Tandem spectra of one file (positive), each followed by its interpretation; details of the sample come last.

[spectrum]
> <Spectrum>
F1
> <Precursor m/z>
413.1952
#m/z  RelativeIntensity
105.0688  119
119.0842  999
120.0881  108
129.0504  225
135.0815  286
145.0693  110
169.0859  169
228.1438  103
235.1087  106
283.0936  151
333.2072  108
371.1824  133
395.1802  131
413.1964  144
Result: Best ion formula, uncertain: C22H30NaO6+. Estimated probability 0.55. RT = 3.8 min.
Peaks:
129.0504 C4H10NaO3+
135.0815 C9H11O+
169.0859 C9H13O3+
235.1087 C15H16NaO+
283.0936 C15H16NaO4+
371.1824 C20H28NaO5+ (loss of C2H2O)
395.1802 C22H28NaO5+ (loss of H2O)
413.1964 C22H30NaO6+ (precursor)

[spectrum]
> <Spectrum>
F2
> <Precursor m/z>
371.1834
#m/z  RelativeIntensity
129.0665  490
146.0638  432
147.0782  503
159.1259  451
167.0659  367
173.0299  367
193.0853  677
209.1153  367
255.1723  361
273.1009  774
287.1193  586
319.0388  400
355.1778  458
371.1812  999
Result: Best ion formula, uncertain: C20H28NaO5+. A better scan would help confirm this. RT = 4.5 min

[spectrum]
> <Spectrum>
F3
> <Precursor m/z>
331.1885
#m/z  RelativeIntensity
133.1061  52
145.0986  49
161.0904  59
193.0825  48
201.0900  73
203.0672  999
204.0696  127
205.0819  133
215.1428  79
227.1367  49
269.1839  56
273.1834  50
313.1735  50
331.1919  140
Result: Best ion formula, uncertain: C20H27O4+. A better scan would help confirm this. Much of the strong signal is not assigned to this ion. RT = 5.4 min

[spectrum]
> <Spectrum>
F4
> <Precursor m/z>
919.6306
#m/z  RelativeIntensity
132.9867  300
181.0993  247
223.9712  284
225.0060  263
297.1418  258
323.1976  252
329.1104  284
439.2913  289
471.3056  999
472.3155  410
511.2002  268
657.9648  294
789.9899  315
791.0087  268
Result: Composition C54H88NaO10+; not identified further. A better scan would help confirm this. RT = 5.8 min

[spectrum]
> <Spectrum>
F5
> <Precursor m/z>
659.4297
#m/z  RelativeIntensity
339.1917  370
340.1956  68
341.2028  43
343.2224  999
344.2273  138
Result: Best ion formula, uncertain: C33H65NaO9P+. This ion alone may not settle the call. Estimated probability 0.50. RT = 7.0 min

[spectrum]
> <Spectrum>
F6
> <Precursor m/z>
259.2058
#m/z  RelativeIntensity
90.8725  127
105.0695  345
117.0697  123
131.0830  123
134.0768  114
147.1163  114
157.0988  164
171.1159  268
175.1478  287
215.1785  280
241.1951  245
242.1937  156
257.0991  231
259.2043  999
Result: Composition C18H27O+; not identified further. RT = 7.3 min

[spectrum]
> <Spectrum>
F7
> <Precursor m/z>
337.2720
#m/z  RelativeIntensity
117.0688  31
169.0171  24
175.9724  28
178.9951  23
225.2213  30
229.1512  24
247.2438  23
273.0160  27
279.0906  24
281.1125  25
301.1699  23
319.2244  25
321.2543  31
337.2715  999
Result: Best ion formula, uncertain: C21H37O3+. A better scan would help confirm this. RT = 8.2 min

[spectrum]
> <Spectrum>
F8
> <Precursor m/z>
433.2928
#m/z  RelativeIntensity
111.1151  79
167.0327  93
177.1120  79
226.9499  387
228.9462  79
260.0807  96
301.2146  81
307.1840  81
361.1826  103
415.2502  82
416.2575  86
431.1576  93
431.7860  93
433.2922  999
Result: Best ion formula, uncertain: C24H42NaO5+. This ion alone may not settle the call. RT = 8.6 min

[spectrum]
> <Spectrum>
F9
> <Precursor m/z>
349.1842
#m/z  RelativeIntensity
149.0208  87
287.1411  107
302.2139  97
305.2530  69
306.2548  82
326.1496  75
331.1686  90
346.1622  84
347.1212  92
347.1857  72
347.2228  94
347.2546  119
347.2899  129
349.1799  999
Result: Best ion formula, uncertain: C18H23F2N4O+. RT = 9.0 min

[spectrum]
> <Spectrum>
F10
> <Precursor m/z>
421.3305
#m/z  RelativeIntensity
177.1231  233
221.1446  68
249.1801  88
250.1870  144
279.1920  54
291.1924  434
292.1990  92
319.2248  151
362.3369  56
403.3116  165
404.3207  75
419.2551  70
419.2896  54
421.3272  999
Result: Best ion formula, uncertain: C26H45O4+. RT = 9.1 min

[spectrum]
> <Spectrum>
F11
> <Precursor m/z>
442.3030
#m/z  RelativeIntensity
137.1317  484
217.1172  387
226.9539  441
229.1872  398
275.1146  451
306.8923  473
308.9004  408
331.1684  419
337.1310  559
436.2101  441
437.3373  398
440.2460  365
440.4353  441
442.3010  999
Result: Best ion formula, uncertain: C26H42NaO4+. What was isolated is the M+1 isotope of that ion. RT = 10.5 min

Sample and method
Source: Cyanobacteria
MS platform: maXis
Preparation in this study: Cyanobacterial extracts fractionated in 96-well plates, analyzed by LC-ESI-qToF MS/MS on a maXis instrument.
Method: LC-ESI-qToF MS/MS, maXis
Dataset: Cyanobacteria
Accession: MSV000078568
